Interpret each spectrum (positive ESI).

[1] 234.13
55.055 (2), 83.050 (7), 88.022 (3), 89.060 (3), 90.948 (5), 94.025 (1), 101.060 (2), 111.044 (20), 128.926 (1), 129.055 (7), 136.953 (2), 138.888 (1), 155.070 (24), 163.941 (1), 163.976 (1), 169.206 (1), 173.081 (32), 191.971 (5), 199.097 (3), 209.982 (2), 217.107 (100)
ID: Unknown. It comes off at 131 s.

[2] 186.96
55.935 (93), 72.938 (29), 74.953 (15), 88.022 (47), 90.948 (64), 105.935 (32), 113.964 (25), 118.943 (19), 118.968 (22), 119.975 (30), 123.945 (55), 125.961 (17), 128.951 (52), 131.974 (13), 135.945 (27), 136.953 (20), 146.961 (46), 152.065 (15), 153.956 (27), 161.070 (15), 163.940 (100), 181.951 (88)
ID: Reads as inorganic or metal-containing ion. Estimated probability 0.80. It comes off at 122 s.

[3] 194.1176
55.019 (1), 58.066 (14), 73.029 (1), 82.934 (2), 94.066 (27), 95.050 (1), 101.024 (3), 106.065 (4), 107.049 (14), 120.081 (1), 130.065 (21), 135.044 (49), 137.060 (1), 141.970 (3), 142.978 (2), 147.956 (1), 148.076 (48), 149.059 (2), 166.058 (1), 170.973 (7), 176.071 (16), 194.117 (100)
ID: Unassigned. It comes off at 132 s.

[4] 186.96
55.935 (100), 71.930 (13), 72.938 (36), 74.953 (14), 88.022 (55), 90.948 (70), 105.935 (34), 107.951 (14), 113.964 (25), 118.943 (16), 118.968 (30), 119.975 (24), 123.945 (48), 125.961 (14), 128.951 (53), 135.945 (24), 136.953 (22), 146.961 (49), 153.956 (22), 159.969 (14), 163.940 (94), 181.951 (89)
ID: Reads as inorganic or metal-containing ion. Estimated probability 0.80. It comes off at 150 s.

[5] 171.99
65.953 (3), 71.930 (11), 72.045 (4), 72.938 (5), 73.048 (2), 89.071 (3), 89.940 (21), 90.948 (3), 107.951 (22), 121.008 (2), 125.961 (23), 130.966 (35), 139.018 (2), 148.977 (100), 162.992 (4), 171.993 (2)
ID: Reads as inorganic or metal-containing ion. Estimated probability 0.80. It comes off at 144 s.

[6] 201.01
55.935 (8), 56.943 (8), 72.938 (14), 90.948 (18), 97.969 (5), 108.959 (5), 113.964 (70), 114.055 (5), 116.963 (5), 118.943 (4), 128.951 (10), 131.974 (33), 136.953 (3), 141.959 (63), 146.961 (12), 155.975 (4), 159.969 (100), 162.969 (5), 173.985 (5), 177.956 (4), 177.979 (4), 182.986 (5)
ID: Reads as inorganic or metal-containing ion. Estimated probability 0.80. It comes off at 140 s.

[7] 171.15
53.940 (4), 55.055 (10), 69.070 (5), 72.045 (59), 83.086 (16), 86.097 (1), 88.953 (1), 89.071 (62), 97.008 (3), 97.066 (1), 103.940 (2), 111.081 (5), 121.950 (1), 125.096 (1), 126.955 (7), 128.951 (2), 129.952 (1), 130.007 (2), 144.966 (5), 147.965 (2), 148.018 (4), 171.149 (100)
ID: No annotation. It comes off at 130 s.

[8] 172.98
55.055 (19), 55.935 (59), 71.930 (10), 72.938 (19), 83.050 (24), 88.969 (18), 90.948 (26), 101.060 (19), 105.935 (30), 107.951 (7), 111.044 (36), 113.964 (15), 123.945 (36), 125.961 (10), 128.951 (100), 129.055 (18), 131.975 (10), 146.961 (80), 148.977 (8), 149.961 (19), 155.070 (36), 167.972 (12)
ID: Reads as inorganic or metal-containing ion. Estimated probability 0.80. It comes off at 124 s.

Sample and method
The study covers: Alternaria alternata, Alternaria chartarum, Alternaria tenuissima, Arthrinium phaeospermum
Acquired on: Q Exactive Plus
Preparation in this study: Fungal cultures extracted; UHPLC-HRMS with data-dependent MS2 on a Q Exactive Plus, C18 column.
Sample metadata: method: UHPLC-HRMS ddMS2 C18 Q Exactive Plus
Dataset: environmental fungi dataset 01
Repository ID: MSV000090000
